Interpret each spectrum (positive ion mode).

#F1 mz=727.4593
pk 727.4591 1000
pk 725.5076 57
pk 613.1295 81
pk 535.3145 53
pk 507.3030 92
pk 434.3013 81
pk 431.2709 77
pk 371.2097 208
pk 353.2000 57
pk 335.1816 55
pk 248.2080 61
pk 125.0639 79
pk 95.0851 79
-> Ion formula C37H68NaO12+; adduct and structure open. Another ion of the same compound would help confirm this. It comes off at 6.1 min.

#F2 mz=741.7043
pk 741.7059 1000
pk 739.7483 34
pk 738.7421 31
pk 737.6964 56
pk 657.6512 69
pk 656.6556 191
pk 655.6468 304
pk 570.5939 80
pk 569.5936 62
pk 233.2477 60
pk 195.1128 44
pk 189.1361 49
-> Candidate ion formulas, none certain: C45H93N2O5+ (score 0.11, explains 63%). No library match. It comes off at 12.0 min.

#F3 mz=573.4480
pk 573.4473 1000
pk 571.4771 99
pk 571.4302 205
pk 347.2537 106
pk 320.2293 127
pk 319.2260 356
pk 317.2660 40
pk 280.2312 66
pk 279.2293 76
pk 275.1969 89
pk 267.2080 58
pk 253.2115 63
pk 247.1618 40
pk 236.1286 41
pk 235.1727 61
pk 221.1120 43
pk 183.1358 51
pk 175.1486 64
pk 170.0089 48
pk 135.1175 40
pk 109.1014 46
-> Tentative composition C34H62NaO5+. Another ion of the same compound would help confirm this. It comes off at 11.0 min.

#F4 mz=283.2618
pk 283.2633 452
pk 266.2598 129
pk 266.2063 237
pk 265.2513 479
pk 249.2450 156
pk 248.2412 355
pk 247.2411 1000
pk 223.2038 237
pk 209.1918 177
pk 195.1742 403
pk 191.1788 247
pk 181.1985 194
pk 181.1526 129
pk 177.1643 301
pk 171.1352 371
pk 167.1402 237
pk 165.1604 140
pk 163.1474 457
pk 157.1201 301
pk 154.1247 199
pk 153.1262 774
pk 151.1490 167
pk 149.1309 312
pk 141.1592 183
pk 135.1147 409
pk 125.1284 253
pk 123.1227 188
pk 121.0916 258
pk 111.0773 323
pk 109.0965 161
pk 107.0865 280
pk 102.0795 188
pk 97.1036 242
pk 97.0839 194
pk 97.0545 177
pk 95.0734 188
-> Mass differences fit H2O to 265.2513, 2 H2O to 247.2411. Ion formula C18H35O2+; adduct and structure open. Much of the strong signal is not assigned to this ion. It comes off at 8.4 min.

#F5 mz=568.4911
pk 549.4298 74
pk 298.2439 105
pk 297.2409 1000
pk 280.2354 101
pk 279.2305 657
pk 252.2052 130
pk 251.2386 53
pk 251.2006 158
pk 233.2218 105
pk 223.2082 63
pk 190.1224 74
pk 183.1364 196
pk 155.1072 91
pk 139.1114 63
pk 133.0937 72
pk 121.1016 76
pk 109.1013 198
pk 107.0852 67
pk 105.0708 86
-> Tentative composition C34H66NO5+. Estimated probability 0.70. It comes off at 11.0 min.

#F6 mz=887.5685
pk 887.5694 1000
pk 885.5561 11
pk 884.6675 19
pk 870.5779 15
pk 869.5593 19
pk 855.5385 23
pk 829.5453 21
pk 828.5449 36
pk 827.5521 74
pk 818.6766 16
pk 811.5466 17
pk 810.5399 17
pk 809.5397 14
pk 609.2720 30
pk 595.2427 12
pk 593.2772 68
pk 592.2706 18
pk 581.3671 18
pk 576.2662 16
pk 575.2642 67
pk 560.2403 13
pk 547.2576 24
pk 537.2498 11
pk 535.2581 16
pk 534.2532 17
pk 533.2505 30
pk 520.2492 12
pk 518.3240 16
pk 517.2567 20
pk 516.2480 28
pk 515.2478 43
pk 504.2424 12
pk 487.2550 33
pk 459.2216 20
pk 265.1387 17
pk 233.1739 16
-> Mass differences fit H2O to 869.5593, CH4O to 855.5385. Tentative composition C55H75N4O6+. Likely class: Tetrapyrroles and derivatives. Estimated probability 0.58. It comes off at 12.3 min.
Chance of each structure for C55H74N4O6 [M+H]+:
- Bacteriochlorophyll B, CC=C1c2cc3[nH]c4c(c3C)C(=O)C(C(=O)OC)c4c3nc(cc4[nH]c(cc(n2)C1C)c(C(C)=O)c4C)C(C)C3CCC(=O)OCC=C(C)CCCC(C)CCCC(C)CCCC(C)C: 0.10
- C=CC1=C(C)c2cc3[nH]c(c4c5[nH]c(cc6nc(cc1n2)C(CO)=C6CC)c(C)c5C(O)=C4C(=O)OC)C(CCC(=O)OCC=C(C)CCCC(C)CCCC(C)CCCC(C)C)C3C: 0.07
- C=Cc1c(C)c2cc3nc(c4c5[nH]c(cc6nc(cc1[nH]2)C(CO)=C6CC)c(C)c5C(O)=C4C(=O)OC)C(CCC(=O)OCC=C(C)CCCC(C)CCCC(C)CCCC(C)C)C3C: 0.06
- C=Cc1c(C)c2cc3nc(c4c5[nH]c(cc6nc(cc1[nH]2)C(=CO)C6CC)c(C)c5C(=O)C4C(=O)OC)C(CCC(=O)OCC=C(C)CCCC(C)CCCC(C)CCCC(C)C)C3C: 0.05
- C=Cc1c(=CO)c2cc3nc(c4c5nc(cc6[nH]c(cc1[nH]2)c(C)c6CC)=C(C)C5=C(O)C4C(=O)OC)C(CCC(=O)OCC=C(C)CCCC(C)CCCC(C)CCCC(C)C)C3C: 0.05
- other: 0.67

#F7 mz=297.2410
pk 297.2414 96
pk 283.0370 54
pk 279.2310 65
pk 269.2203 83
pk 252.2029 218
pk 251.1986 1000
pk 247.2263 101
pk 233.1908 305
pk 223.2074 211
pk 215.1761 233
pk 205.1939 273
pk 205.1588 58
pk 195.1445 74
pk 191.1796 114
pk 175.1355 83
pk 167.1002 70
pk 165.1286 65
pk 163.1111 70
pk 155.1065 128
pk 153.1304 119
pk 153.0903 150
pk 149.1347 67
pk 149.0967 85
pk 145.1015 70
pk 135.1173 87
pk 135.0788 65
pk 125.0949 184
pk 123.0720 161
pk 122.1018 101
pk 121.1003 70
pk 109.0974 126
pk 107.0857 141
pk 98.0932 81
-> Mass differences fit C2H6O to 251.1986. Ion C18H33O3+, likely [M+H]+ of C18H32O3; structure open. Estimated probability 0.74. It comes off at 7.1 min.

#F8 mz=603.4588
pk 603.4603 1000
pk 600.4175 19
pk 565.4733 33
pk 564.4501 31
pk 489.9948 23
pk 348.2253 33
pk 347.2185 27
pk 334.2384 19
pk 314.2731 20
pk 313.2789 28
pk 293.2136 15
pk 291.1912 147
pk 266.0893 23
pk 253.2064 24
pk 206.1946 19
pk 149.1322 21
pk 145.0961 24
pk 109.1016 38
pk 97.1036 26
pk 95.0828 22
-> Tentative composition C35H64NaO6+. It comes off at 10.6 min.

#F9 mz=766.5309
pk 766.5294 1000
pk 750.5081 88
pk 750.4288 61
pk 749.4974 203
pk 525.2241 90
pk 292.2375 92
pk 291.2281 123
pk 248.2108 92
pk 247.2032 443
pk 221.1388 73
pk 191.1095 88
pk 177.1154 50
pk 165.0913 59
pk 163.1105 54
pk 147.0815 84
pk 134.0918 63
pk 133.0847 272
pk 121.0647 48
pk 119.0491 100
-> Tentative composition C39H76NO13+. It comes off at 6.2 min.

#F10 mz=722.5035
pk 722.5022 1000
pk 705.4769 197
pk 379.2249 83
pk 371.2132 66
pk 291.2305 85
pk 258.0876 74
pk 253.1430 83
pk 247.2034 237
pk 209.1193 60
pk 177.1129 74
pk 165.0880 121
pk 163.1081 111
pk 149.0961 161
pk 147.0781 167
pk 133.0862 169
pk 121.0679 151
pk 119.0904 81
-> Mass differences fit NH3 to 705.4769. Ion formula C37H72NO12+; adduct and structure open. Estimated probability 0.95. It comes off at 6.2 min.

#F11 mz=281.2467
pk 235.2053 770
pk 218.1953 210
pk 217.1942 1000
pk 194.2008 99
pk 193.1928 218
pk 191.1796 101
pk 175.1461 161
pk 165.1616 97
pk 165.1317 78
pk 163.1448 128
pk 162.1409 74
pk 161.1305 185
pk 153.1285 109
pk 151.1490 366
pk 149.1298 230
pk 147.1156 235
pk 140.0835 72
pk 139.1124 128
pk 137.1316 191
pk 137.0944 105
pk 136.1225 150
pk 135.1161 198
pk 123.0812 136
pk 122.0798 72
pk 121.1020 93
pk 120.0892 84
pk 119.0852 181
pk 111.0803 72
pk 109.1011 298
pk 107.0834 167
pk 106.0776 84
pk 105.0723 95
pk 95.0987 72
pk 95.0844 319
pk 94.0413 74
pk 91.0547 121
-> Mass differences fit C2H6O to 235.2053. A weak lead: FA 16:2 ethyl ester, C18H32O2, [M+H]+. Estimated probability 0.58. It comes off at 6.8 min.

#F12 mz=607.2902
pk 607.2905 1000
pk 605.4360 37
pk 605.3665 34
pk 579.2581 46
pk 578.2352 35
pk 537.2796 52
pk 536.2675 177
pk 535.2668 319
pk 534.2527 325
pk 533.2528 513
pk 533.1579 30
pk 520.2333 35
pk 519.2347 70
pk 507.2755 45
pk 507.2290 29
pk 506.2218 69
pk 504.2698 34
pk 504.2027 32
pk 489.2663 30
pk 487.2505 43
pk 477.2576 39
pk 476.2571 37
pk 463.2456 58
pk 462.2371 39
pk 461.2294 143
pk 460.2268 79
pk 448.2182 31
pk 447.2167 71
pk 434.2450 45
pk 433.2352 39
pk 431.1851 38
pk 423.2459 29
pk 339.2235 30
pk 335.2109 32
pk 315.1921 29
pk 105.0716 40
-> Tentative composition C36H39N4O5+. Another ion of the same compound would help confirm this. Estimated probability 0.69. It comes off at 8.4 min.

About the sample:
Species: Alcyonacea (coral)
Acquired on: maXis 4G
Preparation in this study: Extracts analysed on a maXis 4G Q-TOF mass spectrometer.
Material: coral extract
Method: maXis 4G, LC-MS/MS
Project: SIO coral
Tags: coral
MassIVE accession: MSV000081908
